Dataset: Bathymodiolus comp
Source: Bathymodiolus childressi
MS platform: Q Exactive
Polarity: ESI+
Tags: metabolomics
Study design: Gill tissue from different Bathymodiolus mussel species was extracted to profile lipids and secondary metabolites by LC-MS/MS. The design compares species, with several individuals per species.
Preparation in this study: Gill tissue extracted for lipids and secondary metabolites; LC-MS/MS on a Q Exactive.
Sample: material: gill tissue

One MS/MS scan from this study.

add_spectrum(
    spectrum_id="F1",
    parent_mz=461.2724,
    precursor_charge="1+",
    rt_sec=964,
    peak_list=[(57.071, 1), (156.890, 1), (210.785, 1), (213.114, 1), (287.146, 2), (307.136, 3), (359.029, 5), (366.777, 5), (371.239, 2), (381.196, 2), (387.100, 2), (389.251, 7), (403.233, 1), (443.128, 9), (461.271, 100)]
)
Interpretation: Likely siloxane background ion. This scan alone may not settle the call. Estimated probability 0.93.
